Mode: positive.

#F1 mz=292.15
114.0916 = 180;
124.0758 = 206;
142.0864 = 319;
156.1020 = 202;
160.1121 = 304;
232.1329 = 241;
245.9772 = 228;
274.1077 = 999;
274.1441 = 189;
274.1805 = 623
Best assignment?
Low-mass fragments fit 156.1020 C8H14NO2+, 142.0864 C7H12NO2+, 124.0758 C7H10NO+, 114.0916 C6H12NO+. No formula scored well. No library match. tR 233 s.

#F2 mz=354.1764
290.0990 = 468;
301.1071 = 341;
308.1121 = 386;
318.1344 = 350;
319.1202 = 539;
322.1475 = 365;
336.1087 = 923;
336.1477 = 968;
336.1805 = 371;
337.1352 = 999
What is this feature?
No formula scored well. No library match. tR 202 s.

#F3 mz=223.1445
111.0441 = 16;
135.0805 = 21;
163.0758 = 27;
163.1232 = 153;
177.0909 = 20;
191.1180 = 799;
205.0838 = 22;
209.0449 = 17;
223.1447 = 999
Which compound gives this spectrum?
Low-mass fragments fit 163.1232 C10H15N2+. No formula scored well. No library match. tR 226 s.

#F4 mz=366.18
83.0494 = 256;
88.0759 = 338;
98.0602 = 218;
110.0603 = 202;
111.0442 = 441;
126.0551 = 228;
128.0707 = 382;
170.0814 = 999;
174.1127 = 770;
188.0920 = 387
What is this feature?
Low-mass fragments fit 174.1127 C8H16NO3+, 170.0814 C8H12NO3+, 128.0707 C6H10NO2+, 111.0442 C6H7O2+, 88.0759 C4H10NO+. No formula scored well. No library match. tR 161 s.

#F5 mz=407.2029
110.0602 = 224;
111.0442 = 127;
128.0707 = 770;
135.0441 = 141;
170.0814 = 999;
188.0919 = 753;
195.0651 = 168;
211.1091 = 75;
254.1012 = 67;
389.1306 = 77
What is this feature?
Low-mass fragments fit 170.0814 C8H12NO3+, 128.0707 C6H10NO2+, 111.0442 C6H7O2+, 110.0602 C6H8NO+. No formula scored well. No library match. tR 160 s.

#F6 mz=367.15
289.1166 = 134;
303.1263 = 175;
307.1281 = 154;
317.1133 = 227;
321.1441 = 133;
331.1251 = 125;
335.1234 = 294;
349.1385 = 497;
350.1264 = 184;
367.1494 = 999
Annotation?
No formula scored well. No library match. tR 195 s.

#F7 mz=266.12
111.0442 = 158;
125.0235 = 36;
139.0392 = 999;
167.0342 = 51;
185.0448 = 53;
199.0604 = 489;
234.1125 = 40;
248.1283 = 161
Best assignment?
Low-mass fragments fit 111.0442 C6H7O2+. No formula scored well. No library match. tR 202 s.

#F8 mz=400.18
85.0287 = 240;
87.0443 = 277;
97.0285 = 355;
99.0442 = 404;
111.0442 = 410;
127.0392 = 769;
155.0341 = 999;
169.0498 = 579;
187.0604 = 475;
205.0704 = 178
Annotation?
Low-mass fragments fit 127.0392 C6H7O3+, 111.0442 C6H7O2+, 99.0442 C5H7O2+, 97.0285 C5H5O2+, 87.0443 C4H7O2+. No formula scored well. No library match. tR 162 s.

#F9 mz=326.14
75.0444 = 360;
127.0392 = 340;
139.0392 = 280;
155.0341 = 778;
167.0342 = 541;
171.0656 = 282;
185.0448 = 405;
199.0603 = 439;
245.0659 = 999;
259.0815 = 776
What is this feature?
Low-mass fragments fit 139.0392 C7H7O3+, 127.0392 C6H7O3+, 75.0444 C3H7O2+. No formula scored well. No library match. tR 199 s.

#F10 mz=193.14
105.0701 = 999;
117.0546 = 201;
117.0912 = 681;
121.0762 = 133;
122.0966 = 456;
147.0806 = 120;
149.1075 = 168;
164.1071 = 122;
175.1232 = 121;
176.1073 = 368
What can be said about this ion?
No formula scored well. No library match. tR 197 s.

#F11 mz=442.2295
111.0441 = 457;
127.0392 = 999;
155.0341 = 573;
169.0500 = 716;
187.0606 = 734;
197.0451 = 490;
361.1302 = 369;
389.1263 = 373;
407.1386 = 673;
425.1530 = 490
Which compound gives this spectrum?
Low-mass fragments fit 127.0392 C6H7O3+, 111.0441 C6H7O2+. No formula scored well. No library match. tR 185 s.

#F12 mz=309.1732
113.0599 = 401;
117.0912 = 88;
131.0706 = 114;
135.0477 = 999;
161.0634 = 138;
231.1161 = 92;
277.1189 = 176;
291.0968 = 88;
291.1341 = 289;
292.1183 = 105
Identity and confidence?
Low-mass fragments fit 131.0706 C6H11O3+, 117.0912 C6H13O2+. No formula scored well. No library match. tR 191 s.

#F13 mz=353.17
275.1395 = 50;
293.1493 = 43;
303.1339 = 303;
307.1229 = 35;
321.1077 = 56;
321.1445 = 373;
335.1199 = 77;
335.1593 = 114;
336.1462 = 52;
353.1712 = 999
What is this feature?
No formula scored well. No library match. tR 231 s.

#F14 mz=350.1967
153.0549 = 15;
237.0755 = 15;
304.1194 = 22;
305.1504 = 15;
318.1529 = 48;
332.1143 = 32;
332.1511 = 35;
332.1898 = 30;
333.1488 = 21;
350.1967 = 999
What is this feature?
Low-mass fragments fit 153.0549 C8H9O3+. No formula scored well. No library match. tR 227 s.

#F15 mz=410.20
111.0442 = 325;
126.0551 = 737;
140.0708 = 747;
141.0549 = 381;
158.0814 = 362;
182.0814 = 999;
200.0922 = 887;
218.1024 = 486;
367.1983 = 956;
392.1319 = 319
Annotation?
Low-mass fragments fit 158.0814 C7H12NO3+, 141.0549 C7H9O3+, 140.0708 C7H10NO2+, 126.0551 C6H8NO2+, 111.0442 C6H7O2+. No formula scored well. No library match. tR 200 s.

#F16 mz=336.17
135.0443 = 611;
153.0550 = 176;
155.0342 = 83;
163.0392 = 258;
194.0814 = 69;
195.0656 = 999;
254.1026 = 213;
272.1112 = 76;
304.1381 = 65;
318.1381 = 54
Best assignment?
No formula scored well. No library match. tR 202 s.

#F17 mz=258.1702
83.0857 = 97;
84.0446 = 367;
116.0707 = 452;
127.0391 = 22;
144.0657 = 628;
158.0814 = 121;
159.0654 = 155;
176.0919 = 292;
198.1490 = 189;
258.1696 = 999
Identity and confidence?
Low-mass fragments fit 158.0814 C7H12NO3+, 144.0657 C6H10NO3+, 116.0707 C5H10NO2+, 84.0446 C4H6NO+, 83.0857 C6H11+. No formula scored well. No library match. tR 233 s.

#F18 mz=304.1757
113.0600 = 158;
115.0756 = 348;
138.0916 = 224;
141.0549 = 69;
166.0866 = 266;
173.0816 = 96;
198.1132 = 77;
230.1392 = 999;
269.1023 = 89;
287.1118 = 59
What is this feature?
Low-mass fragments fit 141.0549 C7H9O3+, 138.0916 C8H12NO+, 115.0756 C6H11O2+, 113.0600 C6H9O2+. No formula scored well. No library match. tR 213 s.

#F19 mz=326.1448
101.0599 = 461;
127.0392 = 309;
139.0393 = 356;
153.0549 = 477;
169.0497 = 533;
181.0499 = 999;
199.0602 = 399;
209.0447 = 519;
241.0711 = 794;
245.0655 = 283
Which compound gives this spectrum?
Low-mass fragments fit 101.0599 C5H9O2+. No formula scored well. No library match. tR 154 s.

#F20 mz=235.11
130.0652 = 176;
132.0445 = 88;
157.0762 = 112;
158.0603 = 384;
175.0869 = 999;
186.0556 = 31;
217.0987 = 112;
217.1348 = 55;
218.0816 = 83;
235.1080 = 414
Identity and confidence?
Low-mass fragments fit 157.0762 C10H9N2+. No formula scored well. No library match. tR 181 s.

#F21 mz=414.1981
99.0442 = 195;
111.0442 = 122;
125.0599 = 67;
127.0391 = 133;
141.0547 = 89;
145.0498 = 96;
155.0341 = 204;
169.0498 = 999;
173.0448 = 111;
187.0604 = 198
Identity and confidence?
Low-mass fragments fit 141.0547 C7H9O3+, 127.0391 C6H7O3+, 125.0599 C7H9O2+, 111.0442 C6H7O2+, 99.0442 C5H7O2+. No formula scored well. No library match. tR 183 s.

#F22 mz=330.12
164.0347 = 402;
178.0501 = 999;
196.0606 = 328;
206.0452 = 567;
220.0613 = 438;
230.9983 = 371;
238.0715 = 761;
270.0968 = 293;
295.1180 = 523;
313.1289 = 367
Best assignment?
No formula scored well. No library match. tR 207 s.

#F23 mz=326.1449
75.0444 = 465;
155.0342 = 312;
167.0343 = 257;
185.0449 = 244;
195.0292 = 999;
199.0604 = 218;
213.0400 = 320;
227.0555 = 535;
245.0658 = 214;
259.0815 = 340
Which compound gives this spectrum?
Low-mass fragments fit 75.0444 C3H7O2+. No formula scored well. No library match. tR 206 s.

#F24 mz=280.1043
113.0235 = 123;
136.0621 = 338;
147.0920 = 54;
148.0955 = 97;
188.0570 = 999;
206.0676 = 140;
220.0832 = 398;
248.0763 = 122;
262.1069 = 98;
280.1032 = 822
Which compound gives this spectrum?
Low-mass fragments fit 147.0920 C9H11N2+, 136.0621 C5H6N5+, 113.0235 C5H5O3+. No formula scored well. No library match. tR 191 s.

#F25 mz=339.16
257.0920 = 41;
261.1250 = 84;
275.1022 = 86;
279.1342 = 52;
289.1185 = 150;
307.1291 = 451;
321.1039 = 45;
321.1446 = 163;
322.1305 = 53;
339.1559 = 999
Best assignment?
Likely calcium adduct ion: CaC15H27N2O4+. Confidence 0.58. tR 201 s.

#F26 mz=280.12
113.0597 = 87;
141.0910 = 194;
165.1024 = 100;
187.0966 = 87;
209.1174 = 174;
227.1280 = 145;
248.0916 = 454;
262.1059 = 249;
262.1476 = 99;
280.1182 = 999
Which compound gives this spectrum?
Low-mass fragments fit 165.1024 C9H13N2O+, 141.0910 C8H13O2+. No formula scored well. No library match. tR 180 s.

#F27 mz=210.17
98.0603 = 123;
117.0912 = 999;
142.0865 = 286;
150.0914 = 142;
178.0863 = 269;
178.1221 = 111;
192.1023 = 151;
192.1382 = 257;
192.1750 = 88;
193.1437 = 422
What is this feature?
No formula scored well. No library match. tR 208 s.

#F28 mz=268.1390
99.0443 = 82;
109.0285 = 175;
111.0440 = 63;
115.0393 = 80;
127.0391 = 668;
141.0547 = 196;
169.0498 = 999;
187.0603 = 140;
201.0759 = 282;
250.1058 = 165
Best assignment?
No formula scored well. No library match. tR 161 s.

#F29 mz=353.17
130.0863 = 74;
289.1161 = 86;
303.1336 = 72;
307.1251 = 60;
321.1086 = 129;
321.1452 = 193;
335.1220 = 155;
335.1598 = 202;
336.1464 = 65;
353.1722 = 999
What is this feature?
Low-mass fragments fit 130.0863 C6H12NO2+. No formula scored well. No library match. tR 205 s.

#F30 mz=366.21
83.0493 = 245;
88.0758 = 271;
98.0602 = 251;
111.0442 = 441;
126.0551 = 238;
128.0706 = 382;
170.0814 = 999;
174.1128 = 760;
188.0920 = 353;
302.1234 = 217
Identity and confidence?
Low-mass fragments fit 174.1128 C8H16NO3+, 170.0814 C8H12NO3+, 128.0706 C6H10NO2+, 111.0442 C6H7O2+, 88.0758 C4H10NO+. No formula scored well. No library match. tR 160 s.

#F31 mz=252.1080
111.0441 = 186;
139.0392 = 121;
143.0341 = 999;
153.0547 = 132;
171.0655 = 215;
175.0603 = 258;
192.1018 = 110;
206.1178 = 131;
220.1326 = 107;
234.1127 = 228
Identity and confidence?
No formula scored well. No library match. tR 223 s.

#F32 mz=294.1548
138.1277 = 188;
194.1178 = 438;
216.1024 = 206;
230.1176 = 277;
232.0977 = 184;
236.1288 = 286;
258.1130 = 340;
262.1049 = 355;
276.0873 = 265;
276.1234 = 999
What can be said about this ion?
No formula scored well. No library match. tR 206 s.

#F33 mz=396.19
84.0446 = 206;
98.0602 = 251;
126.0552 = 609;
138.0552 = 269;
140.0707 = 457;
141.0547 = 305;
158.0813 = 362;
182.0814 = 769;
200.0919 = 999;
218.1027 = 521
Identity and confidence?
Low-mass fragments fit 158.0813 C7H12NO3+, 141.0547 C7H9O3+, 140.0707 C7H10NO2+, 138.0552 C7H8NO2+, 126.0552 C6H8NO2+. No formula scored well. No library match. tR 155 s.

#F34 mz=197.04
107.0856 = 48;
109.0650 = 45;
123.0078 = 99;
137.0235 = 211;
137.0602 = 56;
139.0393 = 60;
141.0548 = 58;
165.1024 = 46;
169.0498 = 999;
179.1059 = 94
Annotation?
No formula scored well. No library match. tR 158 s.

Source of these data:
Study organism: Coral reef
Setting: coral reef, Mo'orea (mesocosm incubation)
Material: seawater exudate (dissolved organic matter)
Dataset: IIN - Coral Reef Metabolites Moorea
